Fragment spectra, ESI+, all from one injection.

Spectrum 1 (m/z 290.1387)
150.091 [2]  168.102 [100](C9H14NO2+)  169.105 [6]  228.094 [8]  247.131 [3]  271.168 [2]  272.128 [8](C16H18NO3+ (H2O lost))  272.149 [3]  273.112 [4]
Call: [M+H]+ of C16H19NO4; best candidate, uncertain: Benzoylecgonine, CN1C2CCC1C(C(=O)O)C(OC(=O)c1ccccc1)C2. Collision energy 35.
Structure candidates for C16H19NO4 [M+H]+, most likely first: Benzoylecgonine, CN1C2CCC1C(C(=O)O)C(OC(=O)c1ccccc1)C2 (0.51); Norcocaine, COC(=O)C1C2CCC(CC1OC(=O)c1ccccc1)N2 (0.20); other (0.29)

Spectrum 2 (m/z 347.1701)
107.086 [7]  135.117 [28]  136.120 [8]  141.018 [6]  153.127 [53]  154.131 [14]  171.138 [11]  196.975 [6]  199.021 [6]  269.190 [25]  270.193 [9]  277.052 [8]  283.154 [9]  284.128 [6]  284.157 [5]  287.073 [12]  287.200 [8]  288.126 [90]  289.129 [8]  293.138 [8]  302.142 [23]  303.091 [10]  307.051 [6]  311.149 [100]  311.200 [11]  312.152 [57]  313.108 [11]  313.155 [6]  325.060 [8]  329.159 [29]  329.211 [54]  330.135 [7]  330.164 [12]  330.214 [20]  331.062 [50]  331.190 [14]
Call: Best ion formula, uncertain: C16H27O8+. Much of the strong signal is not assigned to this ion. Collision energy 35.

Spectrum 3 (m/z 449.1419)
273.110 [100](C14H18NaO4+)  274.113 [9]  274.143 [7]  370.083 [2]  403.090 [4]  431.083 [8]
Call: Best ion formula, uncertain: C20H26NaO10+. Collision energy 35.
Structure candidates for C20H26O10 [M+Na]+, most likely first: delta-CEHC glucuronide, Cc1cc(OC2OC(C(=O)O)C(O)C(O)C2O)cc2c1OC(C)(CCC(=O)O)CC2 (0.18); other (0.82)

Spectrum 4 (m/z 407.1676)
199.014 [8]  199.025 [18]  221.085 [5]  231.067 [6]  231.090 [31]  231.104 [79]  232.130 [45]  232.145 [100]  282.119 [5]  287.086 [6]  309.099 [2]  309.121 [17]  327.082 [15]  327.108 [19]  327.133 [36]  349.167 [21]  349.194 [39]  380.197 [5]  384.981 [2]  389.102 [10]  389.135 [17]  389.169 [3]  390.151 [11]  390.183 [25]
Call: Ion formula C19H28NaO8+; adduct and structure open. A better scan would help confirm this. Collision energy 35.

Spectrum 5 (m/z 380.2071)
173.096 [3]  191.107 [7](C12H15O2+)  275.128 [100](C16H19O4+)  276.131 [14]  363.144 [4]
Call: Best ion formula, uncertain: C20H30NO6+. Collision energy 35.

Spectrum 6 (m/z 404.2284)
210.185 [21](C13H24NO+)  211.042 [3]  227.058 [3]  228.062 [4]  228.196 [100](C13H26NO2+)  229.052 [10]  229.084 [18]  229.134 [2]  229.199 [9]  247.064 [4]  260.992 [5]  279.003 [3]  284.870 [4]  306.852 [3]  342.140 [3]  359.080 [4]  363.107 [7]  377.056 [4]  386.005 [3]  386.082 [3]  386.128 [4]  386.217 [3]  387.043 [2]  387.075 [5]
Call: Best ion formula, uncertain: C19H34NO8+. Collision energy 35.

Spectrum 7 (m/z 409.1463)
217.086 [3]  233.078 [30](C11H14NaO4+)  233.115 [100](C12H18NaO3+)  233.151 [10](C13H22NaO2+)  234.118 [7]  312.112 [3]  321.117 [8]  387.150 [2]  391.100 [4]  391.138 [16](C18H24NaO8+ (H2O lost))  391.210 [3]  392.140 [2]  400.128 [6]
Call: Likely formula C18H26O9 ([M+Na]+, ion C18H26NaO9+). Collision energy 35.

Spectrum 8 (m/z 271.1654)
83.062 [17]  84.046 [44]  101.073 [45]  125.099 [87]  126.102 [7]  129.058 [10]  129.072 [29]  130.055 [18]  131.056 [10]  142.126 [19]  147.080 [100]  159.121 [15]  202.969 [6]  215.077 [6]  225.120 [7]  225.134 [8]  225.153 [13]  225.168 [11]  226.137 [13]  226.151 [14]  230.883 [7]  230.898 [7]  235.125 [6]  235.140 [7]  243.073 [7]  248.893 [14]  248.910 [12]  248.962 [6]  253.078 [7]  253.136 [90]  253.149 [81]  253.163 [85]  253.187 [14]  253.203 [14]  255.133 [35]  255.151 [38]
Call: Ion formula C13H23N2O4+; adduct and structure open. A better scan would help confirm this. Much of the strong signal is not assigned to this ion. Collision energy 35.

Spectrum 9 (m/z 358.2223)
109.101 [12](C8H13+)  119.086 [10](C9H11+)  133.101 [80](C10H13+)  134.104 [12]  135.117 [10](C10H15+)  137.096 [33](C9H13O+)  151.112 [30](C10H15O+)  155.107 [35](C9H15O2+)  161.096 [26](C11H13O+)  173.096 [50](C12H13O+)  178.032 [45]  179.107 [100](C11H15O2+)  180.110 [16]  197.117 [21](C11H17O3+)  201.091 [19]  239.128 [21](C13H19O4+)  253.143 [40](C14H21O4+)  254.146 [8]  279.090 [9]  281.138 [95](C15H21O5+ (C3H11NO lost))  281.175 [8](C16H25O4+ (C2H7NO2 lost))  282.142 [16]  289.107 [12]  299.149 [35](C15H23O6+ (C3H9N lost))  313.107 [41]  328.100 [14]  331.083 [10]  331.117 [8]  341.036 [33]  341.103 [36]  341.137 [26]  341.158 [11]  342.087 [20]  342.138 [8]  342.173 [8]  351.200 [11]
Call: Best ion formula, uncertain: C18H32NO6+. Collision energy 35.

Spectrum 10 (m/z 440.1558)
201.091 [6](C13H13O2+)  215.070 [11](C13H11O3+)  223.097 [2]  247.096 [100](C14H15O4+)  248.100 [12]  263.090 [6](C14H15O5+)  263.127 [6](C15H19O4+)  263.162 [5](C16H23O3+)  264.123 [10](C14H18NO4+)  264.159 [40](C15H22NO3+)  265.086 [3]  265.107 [21](C14H17O5+)  265.141 [14](C15H21O4+)  265.163 [3]  301.216 [4]  315.180 [5]  324.064 [3]  324.101 [5]  325.110 [3]  348.103 [2]  350.081 [6]  350.117 [11]  366.096 [3]  400.082 [6]  405.118 [18](C20H21O9+ (H2O + NH3 lost))  416.782 [6]  421.186 [3]  422.064 [3]  422.236 [8]  423.129 [28](C20H23O10+ (NH3 lost))  436.201 [6]
Call: Best ion formula, uncertain: C20H26NO10+. Collision energy 35.

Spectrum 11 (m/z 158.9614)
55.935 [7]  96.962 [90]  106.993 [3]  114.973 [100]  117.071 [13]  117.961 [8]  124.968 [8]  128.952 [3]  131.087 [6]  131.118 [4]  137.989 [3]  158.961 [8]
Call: Likely inorganic or metal-containing ion. Collision energy 35.

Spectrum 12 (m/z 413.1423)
235.131 [3]  236.134 [3]  237.076 [15](C12H13O5+)  237.110 [100](C11H18NaO4+)  237.146 [6]  238.114 [6]  280.086 [14]  281.089 [4]  301.141 [2]  303.120 [2]  337.252 [3]  339.052 [7]  353.091 [3]  355.024 [4]  395.132 [8](C17H24NaO9+ (H2O lost))  395.167 [3]
Call: Best ion formula, uncertain: C17H26NaO10+. Collision energy 35.

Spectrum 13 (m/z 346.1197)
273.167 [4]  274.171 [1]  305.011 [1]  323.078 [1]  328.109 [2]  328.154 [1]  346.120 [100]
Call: Best ion formula, uncertain: C17H17FN3O4+. Collision energy 35.

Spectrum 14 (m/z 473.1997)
297.167 [100](C14H26NaO5+)  298.171 [10]  305.186 [3]  374.917 [2]  455.190 [2]
Call: Likely formula C20H34O11 ([M+Na]+, ion C20H34NaO11+). Collision energy 35.

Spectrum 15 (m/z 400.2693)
119.086 [14](C9H11+)  143.085 [14](C11H11+)  159.117 [9](C12H15+)  161.132 [31](C12H17+)  175.148 [22](C13H19+)  185.132 [60](C14H17+)  203.143 [34](C14H19O+)  211.169 [9](C13H23O2+)  221.154 [22](C14H21O2+)  223.130 [10]  223.169 [11](C14H23O2+)  224.134 [10]  224.173 [11]  225.110 [21]  225.147 [18](C13H21O3+)  239.041 [10]  239.164 [100](C14H23O3+)  240.168 [9]  284.070 [25]  285.078 [15]  297.078 [11]  310.086 [58]  311.090 [9]  323.185 [18](C18H27O5+ (C3H11NO lost))  341.070 [11]  341.091 [13]  359.091 [17]  364.060 [20]  377.102 [38]  382.071 [35]  382.147 [10]  382.194 [12]  382.258 [24](C21H36NO5+ (H2O lost))  383.078 [18]  383.147 [9]  391.234 [9]
Call: Best ion formula, uncertain: C21H38NO6+. Collision energy 35.

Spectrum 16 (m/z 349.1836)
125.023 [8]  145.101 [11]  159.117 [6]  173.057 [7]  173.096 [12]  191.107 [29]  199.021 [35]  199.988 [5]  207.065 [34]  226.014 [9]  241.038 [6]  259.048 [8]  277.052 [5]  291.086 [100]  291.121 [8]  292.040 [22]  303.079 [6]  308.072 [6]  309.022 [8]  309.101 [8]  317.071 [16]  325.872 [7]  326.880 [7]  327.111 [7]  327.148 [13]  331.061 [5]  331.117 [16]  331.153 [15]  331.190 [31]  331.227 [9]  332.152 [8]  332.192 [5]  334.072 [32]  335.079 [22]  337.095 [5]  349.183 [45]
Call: Likely iron adduct ion: FeC14H33N2O4+. Collision energy 35.
